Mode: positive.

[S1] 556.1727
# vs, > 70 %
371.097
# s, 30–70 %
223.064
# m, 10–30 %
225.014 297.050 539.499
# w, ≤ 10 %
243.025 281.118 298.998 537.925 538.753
Reads as siloxane background ion. A better scan would help confirm this. Estimated probability 0.93. Elutes at 11.1 min.

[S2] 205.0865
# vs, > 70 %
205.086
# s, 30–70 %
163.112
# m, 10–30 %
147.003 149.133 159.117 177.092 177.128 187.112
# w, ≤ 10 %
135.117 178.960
Ion formula probably C12H13O3+. A better scan would help confirm this. Elutes at 11.2 min.

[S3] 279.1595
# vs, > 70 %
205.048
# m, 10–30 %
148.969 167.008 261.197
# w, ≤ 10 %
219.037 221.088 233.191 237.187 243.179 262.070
The ion is C16H23O4+. A better scan would help confirm this. Much of the strong signal is not assigned to this ion. Elutes at 11.3 min.

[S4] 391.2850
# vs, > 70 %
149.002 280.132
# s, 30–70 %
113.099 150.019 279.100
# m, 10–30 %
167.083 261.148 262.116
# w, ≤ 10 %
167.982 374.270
Ion formula probably C24H39O4+. A better scan would help confirm this. Much of the strong signal is not assigned to this ion. Elutes at 11.3 min.

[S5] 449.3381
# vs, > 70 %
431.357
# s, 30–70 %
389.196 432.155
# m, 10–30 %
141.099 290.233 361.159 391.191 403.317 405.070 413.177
Ion formula probably C26H45N2O4+. A better scan would help confirm this. Elutes at 11.4 min.

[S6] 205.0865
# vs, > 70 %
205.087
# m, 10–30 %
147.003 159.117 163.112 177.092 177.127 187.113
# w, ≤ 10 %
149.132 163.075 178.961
Ion formula probably C12H13O3+. A better scan would help confirm this. Elutes at 11.6 min.

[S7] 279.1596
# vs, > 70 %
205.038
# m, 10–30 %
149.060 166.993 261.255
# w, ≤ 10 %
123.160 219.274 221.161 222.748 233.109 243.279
The ion is C16H23O4+. A better scan would help confirm this. Much of the strong signal is not assigned to this ion. Elutes at 11.7 min.

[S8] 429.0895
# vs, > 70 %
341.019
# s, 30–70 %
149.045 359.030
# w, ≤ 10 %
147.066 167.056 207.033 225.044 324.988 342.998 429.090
Reads as siloxane background ion. Estimated probability 0.95. Elutes at 11.8 min.

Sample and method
Acquired on: LTQ Velos ETD
Run type: blank
Method: lipidomics LC-MS/MS positive mode
Title: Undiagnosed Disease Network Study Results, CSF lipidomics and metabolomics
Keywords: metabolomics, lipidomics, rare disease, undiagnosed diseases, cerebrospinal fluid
